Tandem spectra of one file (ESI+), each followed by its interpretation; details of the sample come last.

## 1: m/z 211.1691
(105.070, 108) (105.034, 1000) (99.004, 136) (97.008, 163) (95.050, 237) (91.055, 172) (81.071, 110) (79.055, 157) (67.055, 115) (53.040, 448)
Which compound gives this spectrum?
Likely formula C13H22O2 ([M+H]+, ion C13H23O2+). RT = 324 s.
Fragment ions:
m/z 53.040 C4H5+
m/z 67.055 C5H7+
m/z 79.055 C6H7+
m/z 81.071 C6H9+
m/z 91.055 C7H7+
m/z 95.050 C6H7O+
m/z 105.070 C8H9+

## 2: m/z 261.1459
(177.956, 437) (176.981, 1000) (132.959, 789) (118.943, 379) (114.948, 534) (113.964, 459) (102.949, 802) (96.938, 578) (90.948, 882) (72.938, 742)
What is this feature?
The ion is C14H22NaO3+. This ion alone may not settle the call. Much of the strong signal is not assigned to this ion. RT = 325 s

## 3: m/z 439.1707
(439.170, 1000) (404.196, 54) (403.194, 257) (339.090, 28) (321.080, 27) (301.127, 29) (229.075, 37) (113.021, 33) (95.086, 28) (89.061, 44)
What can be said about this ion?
Low-mass fragments fit 95.086 C7H11+, 89.061 C4H9O2+. No confident formula. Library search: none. RT = 325 s

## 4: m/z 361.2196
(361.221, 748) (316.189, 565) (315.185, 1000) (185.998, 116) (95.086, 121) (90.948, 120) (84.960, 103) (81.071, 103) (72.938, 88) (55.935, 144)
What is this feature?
Low-mass fragments fit 95.086 C7H11+, 81.071 C6H9+. No confident formula. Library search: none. RT = 327 s

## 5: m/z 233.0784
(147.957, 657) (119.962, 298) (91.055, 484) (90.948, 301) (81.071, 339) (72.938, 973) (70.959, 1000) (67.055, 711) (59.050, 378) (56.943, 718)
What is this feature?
Likely formula C11H14O4 ([M+Na]+, ion C11H14NaO4+). Much of the strong signal is not assigned to this ion. RT = 329 s

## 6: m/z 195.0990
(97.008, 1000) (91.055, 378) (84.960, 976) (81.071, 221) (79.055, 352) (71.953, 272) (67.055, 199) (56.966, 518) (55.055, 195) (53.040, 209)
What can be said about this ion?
Likely formula C9H16O3 ([M+Na]+, ion C9H16NaO3+). Much of the strong signal is not assigned to this ion. RT = 332 s

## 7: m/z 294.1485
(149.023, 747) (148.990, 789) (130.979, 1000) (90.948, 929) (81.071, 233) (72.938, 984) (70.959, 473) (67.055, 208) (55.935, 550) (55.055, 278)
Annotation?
Probably not a sample metabolite as such: iron adduct ion, FeC13H29NONa+. RT = 334 s

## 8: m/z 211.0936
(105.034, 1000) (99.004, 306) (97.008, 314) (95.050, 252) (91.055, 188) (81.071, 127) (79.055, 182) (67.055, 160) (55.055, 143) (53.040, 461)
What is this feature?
Tentative composition C9H16NaO4+. This spectrum alone may not be enough to confirm it. RT = 334 s.
Fragment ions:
m/z 53.040 C4H5+
m/z 55.055 C4H7+
m/z 67.055 C5H7+
m/z 79.055 C6H7+
m/z 81.071 C6H9+
m/z 91.055 C7H7+
m/z 95.050 C6H7O+
m/z 105.034 C7H5O+

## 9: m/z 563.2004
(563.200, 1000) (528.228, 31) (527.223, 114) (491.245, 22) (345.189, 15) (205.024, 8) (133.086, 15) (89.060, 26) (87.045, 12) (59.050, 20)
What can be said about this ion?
Low-mass fragments fit 89.060 C4H9O2+, 87.045 C4H7O2+. No confident formula. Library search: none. RT = 336 s

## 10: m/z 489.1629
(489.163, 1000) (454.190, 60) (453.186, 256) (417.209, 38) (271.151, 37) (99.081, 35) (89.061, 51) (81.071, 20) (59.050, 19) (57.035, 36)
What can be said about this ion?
Low-mass fragments fit 99.081 C6H11O+, 89.061 C4H9O2+, 81.071 C6H9+. No confident formula. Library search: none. RT = 336 s

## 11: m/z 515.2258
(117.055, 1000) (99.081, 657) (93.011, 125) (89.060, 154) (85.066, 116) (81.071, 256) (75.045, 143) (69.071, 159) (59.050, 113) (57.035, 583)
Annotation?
Low-mass fragments fit 117.055 C5H9O3+, 99.081 C6H11O+, 89.060 C4H9O2+, 85.066 C5H9O+, 81.071 C6H9+, 75.045 C3H7O2+, 69.071 C5H9+. No confident formula. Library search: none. RT = 336 s

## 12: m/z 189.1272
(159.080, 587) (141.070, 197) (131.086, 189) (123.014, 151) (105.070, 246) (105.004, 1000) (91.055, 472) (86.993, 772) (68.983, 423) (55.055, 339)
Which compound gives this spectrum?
Tentative composition C13H17O+. RT = 341 s

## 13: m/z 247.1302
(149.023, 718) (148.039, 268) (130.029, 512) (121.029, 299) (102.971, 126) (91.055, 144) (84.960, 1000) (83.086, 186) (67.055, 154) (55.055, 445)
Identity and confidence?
Likely formula C13H20O3 ([M+Na]+, ion C13H20NaO3+). Much of the strong signal is not assigned to this ion. RT = 341 s

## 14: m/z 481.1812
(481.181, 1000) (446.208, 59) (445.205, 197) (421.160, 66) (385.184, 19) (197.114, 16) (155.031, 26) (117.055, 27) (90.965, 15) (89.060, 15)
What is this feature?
Low-mass fragments fit 117.055 C5H9O3+, 89.060 C4H9O2+. No confident formula. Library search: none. RT = 343 s

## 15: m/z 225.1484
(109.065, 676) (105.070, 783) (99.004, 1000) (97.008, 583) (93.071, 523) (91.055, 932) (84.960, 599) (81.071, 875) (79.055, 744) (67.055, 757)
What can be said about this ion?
Likely formula C13H20O3 ([M+H]+, ion C13H21O3+). RT = 345 s.
Fragment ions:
m/z 67.055 C5H7+
m/z 79.055 C6H7+
m/z 81.071 C6H9+
m/z 91.055 C7H7+
m/z 93.071 C7H9+
m/z 105.070 C8H9+
m/z 109.065 C7H9O+

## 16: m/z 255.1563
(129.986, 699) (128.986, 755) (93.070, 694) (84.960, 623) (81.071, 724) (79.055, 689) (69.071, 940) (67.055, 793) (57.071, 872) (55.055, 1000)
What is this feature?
Low-mass fragments fit 69.071 C5H9+. No confident formula. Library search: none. RT = 345 s

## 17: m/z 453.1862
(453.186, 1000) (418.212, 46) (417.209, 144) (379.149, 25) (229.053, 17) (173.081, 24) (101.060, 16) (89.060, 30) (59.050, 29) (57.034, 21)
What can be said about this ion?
Low-mass fragments fit 101.060 C5H9O2+, 89.060 C4H9O2+. No confident formula. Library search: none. RT = 345 s

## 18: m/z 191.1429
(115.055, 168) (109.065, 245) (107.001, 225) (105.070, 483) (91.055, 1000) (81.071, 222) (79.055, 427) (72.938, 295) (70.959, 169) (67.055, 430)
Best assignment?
Likely formula C13H18O ([M+H]+, ion C13H19O+). RT = 346 s.
Fragment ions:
m/z 67.055 C5H7+
m/z 79.055 C6H7+
m/z 81.071 C6H9+
m/z 91.055 C7H7+
m/z 105.070 C8H9+ loss of C5H10O
m/z 109.065 C7H9O+ loss of C6H10

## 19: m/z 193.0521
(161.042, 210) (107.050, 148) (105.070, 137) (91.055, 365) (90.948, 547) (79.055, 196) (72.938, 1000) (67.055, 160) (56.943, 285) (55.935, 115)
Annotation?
Probably not a sample metabolite as such: iron adduct ion, FeC6H17O3+. RT = 347 s

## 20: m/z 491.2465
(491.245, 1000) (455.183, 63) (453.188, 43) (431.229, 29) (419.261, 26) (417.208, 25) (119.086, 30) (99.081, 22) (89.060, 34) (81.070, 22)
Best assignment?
Precursor loses C2H4O2 to 431.229. Low-mass fragments fit 119.086 C9H11+, 99.081 C6H11O+, 89.060 C4H9O2+, 81.070 C6H9+. No confident formula. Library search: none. RT = 350 s

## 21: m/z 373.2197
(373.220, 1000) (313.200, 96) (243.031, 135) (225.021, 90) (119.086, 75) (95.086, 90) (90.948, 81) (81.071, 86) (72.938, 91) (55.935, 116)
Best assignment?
Precursor loses C2H4O2 to 313.200. Low-mass fragments fit 119.086 C9H11+, 95.086 C7H11+, 81.071 C6H9+. No confident formula. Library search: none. RT = 355 s

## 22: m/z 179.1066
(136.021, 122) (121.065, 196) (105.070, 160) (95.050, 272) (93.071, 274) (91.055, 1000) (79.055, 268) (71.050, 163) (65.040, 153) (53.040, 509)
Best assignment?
Likely formula C11H14O2 ([M+H]+, ion C11H15O2+). RT = 357 s.
Fragment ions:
m/z 53.040 C4H5+
m/z 65.040 C5H5+
m/z 71.050 C4H7O+
m/z 79.055 C6H7+
m/z 91.055 C7H7+ loss of C4H8O2
m/z 93.071 C7H9+ loss of C4H6O2
m/z 95.050 C6H7O+ loss of C5H8O
m/z 105.070 C8H9+ loss of C3H6O2
m/z 121.065 C8H9O+ loss of C3H6O

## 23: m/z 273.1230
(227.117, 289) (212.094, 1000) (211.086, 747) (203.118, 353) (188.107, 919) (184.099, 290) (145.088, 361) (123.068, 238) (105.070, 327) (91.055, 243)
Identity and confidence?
Tentative composition C15H17N2O3+. RT = 359 s

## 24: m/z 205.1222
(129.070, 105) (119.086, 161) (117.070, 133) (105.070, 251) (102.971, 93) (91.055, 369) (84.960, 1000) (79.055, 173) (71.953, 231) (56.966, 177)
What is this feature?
Tentative composition C13H17O2+. This spectrum alone may not be enough to confirm it. Much of the strong signal is not assigned to this ion. RT = 360 s

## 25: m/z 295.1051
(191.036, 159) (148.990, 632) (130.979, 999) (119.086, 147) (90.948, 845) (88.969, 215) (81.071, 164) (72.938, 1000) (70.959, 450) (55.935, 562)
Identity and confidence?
Tentative composition C15H16N2NaO3+. This ion alone may not settle the call. Much of the strong signal is not assigned to this ion. RT = 360 s

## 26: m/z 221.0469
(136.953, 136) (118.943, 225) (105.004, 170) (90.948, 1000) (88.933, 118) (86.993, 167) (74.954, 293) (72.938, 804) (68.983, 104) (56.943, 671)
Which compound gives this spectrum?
Likely inorganic or metal-containing ion. RT = 360 s

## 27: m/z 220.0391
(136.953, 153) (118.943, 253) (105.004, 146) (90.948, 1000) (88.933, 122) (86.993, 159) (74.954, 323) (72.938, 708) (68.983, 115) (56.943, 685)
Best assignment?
Likely inorganic or metal-containing ion. RT = 361 s

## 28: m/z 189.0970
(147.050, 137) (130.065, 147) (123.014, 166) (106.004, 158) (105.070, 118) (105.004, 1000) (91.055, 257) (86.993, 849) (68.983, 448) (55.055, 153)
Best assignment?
Precursor loses C3H6 to 147.050. No confident formula. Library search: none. RT = 362 s

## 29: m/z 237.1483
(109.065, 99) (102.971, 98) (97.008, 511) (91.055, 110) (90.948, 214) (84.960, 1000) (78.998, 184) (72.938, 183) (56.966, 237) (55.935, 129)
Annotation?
Tentative composition C14H21O3+. Much of the strong signal is not assigned to this ion. RT = 362 s

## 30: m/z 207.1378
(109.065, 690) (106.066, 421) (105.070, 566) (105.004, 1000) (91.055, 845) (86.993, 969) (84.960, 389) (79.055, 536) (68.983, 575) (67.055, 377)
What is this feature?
Tentative composition C13H19O2+. RT = 363 s.
Fragment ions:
m/z 67.055 C5H7+
m/z 79.055 C6H7+
m/z 91.055 C7H7+
m/z 105.070 C8H9+
m/z 109.065 C7H9O+ loss of C6H10O

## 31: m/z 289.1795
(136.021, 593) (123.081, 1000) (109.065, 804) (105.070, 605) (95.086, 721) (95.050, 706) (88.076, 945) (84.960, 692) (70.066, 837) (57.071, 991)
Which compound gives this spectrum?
Low-mass fragments fit 109.065 C7H9O+, 105.070 C8H9+, 95.086 C7H11+, 95.050 C6H7O+, 88.076 C4H10NO+, 70.066 C4H8N+. No confident formula. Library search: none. RT = 364 s

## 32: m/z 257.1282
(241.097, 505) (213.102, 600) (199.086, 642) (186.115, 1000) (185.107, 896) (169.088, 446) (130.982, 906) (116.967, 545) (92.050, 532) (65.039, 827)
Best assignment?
Low-mass fragments fit 92.050 C6H6N+, 65.039 C5H5+. No confident formula. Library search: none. RT = 364 s

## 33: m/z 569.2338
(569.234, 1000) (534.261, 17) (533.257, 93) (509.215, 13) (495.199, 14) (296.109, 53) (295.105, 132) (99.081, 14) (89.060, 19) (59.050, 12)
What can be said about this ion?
Low-mass fragments fit 99.081 C6H11O+, 89.060 C4H9O2+. No confident formula. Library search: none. RT = 365 s

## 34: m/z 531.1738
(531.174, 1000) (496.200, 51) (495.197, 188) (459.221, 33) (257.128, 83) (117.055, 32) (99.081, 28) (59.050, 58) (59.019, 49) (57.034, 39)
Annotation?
Low-mass fragments fit 99.081 C6H11O+. No confident formula. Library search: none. RT = 366 s

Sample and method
Species: Desmonostoc muscorum
Mass spectrometer: Q Exactive Focus
Preparation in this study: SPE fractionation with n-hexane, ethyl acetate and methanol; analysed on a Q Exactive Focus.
Sample metadata: method: Q Exactive Focus; material: cyanobacterial biomass extract; strain: LEGE 12446
Study: Desmonostoc muscorum LEGE 12446
Tags: Cyanobacteria, Natural Products
Repository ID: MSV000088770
